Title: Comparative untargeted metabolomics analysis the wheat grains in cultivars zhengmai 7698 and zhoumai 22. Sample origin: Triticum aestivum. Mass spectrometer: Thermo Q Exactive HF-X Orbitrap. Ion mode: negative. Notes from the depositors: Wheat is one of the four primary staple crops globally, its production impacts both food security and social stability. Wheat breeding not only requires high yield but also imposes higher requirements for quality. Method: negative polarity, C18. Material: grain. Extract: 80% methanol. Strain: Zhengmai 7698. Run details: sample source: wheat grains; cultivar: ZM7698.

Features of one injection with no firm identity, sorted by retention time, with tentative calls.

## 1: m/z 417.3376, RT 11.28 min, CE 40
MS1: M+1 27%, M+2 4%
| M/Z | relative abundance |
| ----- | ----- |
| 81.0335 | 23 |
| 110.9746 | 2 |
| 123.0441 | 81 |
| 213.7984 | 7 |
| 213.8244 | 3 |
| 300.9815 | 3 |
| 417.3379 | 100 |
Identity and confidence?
Ranked ion formulas (unconfirmed): C27H45O3-, score 0.89. The first would be C27H46O3 as [M-H]-. Under C27H45O3-: fragments: 123.0441 C7H7O2-, 81.0335 C5H5O-. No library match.

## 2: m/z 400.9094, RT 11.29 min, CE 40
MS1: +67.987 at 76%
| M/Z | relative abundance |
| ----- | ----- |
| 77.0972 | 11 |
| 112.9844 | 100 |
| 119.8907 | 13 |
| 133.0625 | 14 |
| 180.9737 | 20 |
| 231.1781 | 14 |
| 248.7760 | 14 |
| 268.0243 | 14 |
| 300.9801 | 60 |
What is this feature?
Reads as inorganic or metal-containing ion. Confidence 0.80.

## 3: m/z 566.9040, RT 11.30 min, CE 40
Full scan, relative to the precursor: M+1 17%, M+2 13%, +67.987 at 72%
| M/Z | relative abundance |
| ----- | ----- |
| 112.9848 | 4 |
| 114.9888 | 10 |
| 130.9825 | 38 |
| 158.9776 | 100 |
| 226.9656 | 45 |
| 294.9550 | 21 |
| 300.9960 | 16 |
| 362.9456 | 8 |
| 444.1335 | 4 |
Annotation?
Reads as inorganic or metal-containing ion. Confidence 0.80.

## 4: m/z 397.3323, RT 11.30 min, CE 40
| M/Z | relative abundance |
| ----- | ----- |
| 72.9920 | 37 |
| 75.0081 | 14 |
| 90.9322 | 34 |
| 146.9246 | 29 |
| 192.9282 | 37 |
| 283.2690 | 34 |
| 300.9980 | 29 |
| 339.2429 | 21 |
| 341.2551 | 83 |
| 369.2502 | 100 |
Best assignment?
Formula: undetermined. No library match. The spectrum may be mixed.

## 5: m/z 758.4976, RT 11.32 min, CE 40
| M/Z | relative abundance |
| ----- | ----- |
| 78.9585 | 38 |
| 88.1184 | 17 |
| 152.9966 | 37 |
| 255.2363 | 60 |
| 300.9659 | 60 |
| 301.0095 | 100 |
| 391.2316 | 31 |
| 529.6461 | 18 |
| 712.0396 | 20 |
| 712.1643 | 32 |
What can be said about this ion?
Ion formula probably C40H73NO10P-. Much of the strong signal is not assigned to this ion. The spectrum may be mixed.

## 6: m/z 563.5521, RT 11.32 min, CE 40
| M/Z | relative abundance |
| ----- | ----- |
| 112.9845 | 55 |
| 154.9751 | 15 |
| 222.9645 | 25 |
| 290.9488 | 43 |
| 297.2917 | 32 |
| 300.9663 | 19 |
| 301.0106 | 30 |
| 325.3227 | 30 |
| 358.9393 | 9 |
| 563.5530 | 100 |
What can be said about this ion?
Reads as inorganic or metal-containing ion. Confidence 0.80. The spectrum may be mixed.

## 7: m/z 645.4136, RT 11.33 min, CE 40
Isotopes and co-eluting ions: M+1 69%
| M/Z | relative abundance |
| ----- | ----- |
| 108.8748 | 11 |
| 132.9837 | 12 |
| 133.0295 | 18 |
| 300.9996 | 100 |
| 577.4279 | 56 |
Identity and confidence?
Ion formula probably C39H58NaO6-. Another ion of the same compound would help confirm this. Much of the strong signal is not assigned to this ion.

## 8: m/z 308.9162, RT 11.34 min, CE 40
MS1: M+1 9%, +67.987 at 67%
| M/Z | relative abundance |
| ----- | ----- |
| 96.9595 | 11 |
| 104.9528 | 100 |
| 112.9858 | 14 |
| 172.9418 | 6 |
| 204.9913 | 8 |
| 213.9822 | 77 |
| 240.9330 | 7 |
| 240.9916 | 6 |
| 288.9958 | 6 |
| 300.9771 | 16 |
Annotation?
Reads as inorganic or metal-containing ion. Confidence 0.65.

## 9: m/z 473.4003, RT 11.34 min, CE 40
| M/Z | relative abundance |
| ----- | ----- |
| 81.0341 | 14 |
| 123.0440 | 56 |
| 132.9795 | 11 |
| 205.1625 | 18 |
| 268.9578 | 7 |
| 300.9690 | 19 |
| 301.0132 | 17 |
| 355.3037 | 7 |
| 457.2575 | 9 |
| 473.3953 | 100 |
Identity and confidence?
Tentatively 2'-oxo-5-pentacosylresorcinol, CCCCCCCCCCCCCCCCCCCCCCCC(=O)Cc1cc(O)cc(O)c1 or a related isomer (C31H54O3, [M-H]-). The spectrum may be mixed.

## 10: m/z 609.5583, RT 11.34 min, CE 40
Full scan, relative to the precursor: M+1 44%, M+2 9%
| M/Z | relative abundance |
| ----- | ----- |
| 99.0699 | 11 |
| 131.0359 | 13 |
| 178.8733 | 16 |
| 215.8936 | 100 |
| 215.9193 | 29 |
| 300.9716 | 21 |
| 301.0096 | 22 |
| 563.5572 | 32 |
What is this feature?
Ion formula probably C37H73N2O4-. Much of the strong signal is not assigned to this ion.

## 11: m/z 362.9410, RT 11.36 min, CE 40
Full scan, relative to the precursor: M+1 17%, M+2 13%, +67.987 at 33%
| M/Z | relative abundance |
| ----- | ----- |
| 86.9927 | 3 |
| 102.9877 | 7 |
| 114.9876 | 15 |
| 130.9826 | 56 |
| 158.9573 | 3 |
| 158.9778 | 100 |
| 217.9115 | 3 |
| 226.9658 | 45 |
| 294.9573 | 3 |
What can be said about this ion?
Reads as inorganic or metal-containing ion. Confidence 0.80.

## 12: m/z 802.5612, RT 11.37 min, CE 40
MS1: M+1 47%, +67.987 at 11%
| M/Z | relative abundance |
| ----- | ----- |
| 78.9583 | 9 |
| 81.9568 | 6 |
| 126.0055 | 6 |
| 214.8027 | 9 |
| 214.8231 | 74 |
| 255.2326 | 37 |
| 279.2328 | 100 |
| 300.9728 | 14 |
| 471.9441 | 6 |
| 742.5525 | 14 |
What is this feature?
The ion is C43H81NO10P-.

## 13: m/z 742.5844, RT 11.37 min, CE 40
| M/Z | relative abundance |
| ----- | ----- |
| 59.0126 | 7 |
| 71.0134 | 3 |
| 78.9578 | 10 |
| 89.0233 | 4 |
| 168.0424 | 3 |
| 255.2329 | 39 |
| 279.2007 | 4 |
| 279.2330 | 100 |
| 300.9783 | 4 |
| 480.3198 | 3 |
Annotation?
Ion formula probably C42H80NO9-. The spectrum may be mixed.

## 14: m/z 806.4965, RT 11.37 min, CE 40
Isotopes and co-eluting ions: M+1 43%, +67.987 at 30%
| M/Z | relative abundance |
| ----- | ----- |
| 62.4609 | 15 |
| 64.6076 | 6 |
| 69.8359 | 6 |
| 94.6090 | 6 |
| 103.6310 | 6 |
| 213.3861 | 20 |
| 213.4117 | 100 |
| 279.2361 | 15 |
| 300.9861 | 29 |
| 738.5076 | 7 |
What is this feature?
Ion formula probably C42H74NNaO10P-. Another ion of the same compound would help confirm this. Much of the strong signal is not assigned to this ion.

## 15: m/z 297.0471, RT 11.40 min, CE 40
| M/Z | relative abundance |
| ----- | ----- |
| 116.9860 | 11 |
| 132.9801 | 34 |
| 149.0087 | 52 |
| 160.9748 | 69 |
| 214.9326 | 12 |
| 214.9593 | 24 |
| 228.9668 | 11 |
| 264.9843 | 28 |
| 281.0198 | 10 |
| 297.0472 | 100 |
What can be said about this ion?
Reads as inorganic or metal-containing ion. This scan alone may not settle the call. Confidence 0.78.

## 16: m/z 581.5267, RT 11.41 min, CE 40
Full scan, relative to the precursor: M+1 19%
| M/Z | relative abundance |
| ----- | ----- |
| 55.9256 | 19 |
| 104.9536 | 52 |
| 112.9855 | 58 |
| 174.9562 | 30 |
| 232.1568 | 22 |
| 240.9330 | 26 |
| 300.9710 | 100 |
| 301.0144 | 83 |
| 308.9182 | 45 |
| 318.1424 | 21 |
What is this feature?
Reads as inorganic or metal-containing ion. Confidence 0.80.

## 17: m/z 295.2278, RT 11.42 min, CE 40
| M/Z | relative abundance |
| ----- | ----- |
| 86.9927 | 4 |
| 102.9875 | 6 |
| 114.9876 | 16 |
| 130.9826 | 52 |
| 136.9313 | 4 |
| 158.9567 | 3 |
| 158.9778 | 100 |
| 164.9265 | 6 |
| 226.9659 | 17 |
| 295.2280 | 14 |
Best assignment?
Ion formula probably C18H31O3-. Much of the strong signal is not assigned to this ion. The spectrum may be mixed.

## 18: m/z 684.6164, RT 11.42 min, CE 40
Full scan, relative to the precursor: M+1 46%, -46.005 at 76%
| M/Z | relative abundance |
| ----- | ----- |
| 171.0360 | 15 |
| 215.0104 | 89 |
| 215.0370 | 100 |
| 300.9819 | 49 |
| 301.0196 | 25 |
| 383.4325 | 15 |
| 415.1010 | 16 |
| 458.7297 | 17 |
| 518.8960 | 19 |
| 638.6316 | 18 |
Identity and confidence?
Ion formula probably C41H82NO6-. Another ion of the same compound would help confirm this. Much of the strong signal is not assigned to this ion.

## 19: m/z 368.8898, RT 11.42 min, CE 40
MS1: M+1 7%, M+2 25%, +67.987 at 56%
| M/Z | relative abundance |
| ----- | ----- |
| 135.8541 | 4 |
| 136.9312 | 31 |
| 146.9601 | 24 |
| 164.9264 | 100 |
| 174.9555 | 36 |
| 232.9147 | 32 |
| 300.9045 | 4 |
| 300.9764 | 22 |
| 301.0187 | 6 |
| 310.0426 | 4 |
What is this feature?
Reads as inorganic or metal-containing ion. Confidence 0.80.

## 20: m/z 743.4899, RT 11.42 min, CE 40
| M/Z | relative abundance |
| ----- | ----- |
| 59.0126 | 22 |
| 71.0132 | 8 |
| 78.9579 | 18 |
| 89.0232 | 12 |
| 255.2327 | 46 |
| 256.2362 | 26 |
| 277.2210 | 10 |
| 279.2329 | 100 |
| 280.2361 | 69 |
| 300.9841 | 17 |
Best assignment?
Ion formula probably C40H72O10P-. The spectrum may be mixed.

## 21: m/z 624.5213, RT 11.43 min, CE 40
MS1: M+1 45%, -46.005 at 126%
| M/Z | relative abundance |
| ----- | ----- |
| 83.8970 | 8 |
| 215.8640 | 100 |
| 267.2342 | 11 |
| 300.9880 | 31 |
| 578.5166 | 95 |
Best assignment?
Ion formula probably C37H70NO6-. Much of the strong signal is not assigned to this ion.

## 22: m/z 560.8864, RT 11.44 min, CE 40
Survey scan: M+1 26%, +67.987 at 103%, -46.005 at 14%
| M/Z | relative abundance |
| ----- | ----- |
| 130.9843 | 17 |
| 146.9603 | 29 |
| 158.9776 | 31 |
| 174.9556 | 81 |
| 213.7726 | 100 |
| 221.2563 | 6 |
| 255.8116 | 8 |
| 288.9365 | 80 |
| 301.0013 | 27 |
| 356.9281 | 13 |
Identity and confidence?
Reads as inorganic or metal-containing ion. Confidence 0.80.

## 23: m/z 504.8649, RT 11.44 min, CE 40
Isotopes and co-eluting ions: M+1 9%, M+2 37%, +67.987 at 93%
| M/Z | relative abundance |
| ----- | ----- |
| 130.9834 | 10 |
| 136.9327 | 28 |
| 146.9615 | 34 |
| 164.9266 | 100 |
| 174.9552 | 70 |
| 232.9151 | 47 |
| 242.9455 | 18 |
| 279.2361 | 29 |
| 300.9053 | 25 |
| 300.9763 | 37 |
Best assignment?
Reads as inorganic or metal-containing ion. Confidence 0.80.

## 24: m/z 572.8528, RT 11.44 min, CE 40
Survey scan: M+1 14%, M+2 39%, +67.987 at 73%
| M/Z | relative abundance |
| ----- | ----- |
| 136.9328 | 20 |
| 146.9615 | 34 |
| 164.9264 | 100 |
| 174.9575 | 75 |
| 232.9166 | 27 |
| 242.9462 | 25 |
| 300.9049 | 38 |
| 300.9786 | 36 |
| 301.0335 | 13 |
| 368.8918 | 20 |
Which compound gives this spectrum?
Reads as inorganic or metal-containing ion. Confidence 0.80.

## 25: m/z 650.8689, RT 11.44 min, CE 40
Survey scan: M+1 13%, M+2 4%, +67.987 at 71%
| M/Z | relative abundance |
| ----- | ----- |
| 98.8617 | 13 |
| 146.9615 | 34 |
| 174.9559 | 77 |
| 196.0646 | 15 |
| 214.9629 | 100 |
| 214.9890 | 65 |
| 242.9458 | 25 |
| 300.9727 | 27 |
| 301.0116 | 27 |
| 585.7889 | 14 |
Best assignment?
Reads as inorganic or metal-containing ion. Confidence 0.65.

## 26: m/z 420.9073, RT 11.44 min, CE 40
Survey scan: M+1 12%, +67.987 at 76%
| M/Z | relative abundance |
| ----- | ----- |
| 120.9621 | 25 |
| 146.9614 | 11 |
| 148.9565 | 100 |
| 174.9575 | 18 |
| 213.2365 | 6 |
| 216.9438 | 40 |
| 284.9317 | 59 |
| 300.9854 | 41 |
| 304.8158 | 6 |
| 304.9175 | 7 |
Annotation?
Reads as inorganic or metal-containing ion. Confidence 0.80.

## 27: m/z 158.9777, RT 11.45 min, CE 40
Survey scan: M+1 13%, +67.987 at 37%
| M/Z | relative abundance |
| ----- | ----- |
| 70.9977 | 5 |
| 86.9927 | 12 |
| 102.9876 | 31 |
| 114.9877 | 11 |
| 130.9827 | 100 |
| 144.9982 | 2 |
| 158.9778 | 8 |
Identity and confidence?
Precursor loses CO to 130.9827, CO2 to 114.9877. Formula: undetermined. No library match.

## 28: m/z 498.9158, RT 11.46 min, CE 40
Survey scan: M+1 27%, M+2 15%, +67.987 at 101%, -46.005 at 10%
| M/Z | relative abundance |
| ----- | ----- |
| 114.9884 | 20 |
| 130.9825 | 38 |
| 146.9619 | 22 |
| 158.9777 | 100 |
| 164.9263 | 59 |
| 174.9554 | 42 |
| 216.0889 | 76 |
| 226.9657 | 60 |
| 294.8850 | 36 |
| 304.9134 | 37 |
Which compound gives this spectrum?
Reads as inorganic or metal-containing ion. Confidence 0.80.

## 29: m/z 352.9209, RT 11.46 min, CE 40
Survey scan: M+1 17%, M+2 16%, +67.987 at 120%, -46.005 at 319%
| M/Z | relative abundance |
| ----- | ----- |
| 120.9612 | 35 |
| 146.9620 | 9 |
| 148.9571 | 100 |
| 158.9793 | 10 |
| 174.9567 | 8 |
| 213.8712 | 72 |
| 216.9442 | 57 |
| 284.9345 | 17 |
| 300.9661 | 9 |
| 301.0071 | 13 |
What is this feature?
Reads as inorganic or metal-containing ion. Confidence 0.80.

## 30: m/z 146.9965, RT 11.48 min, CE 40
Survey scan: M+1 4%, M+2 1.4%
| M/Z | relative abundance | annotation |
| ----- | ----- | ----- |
| 62.4540 | 36 |  |
| 118.9652 | 100 | C2ClN2O2- loss of C2H4 |
| 132.9828 | 41 |  |
Which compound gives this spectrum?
Ion formula probably C4H4ClN2O2-. This scan alone may not settle the call. Confidence 0.81.

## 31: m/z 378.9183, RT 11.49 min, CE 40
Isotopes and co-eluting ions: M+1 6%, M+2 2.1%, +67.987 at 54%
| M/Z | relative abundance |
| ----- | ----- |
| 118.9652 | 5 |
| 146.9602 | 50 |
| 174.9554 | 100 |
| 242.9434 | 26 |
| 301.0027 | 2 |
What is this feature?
Reads as inorganic or metal-containing ion. Confidence 0.80.

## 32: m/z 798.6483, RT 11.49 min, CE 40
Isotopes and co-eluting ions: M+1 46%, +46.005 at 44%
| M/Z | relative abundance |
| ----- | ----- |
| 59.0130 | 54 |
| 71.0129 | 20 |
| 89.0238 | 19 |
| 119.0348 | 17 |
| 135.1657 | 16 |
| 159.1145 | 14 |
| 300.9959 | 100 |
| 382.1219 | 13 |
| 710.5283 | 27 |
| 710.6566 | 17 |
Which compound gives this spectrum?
Formula: undetermined. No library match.

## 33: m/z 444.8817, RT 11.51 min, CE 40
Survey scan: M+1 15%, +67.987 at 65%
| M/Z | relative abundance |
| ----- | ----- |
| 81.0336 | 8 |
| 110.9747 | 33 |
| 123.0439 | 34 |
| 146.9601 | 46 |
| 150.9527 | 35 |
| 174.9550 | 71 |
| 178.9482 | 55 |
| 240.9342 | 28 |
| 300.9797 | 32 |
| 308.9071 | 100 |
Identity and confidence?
Reads as inorganic or metal-containing ion. Confidence 0.80.

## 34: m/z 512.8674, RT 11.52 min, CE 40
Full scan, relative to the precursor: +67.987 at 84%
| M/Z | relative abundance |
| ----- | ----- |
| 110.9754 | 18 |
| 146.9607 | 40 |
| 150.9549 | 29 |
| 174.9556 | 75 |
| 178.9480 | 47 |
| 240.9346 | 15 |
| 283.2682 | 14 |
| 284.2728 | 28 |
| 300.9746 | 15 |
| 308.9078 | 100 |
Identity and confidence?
Reads as inorganic or metal-containing ion. Confidence 0.80.
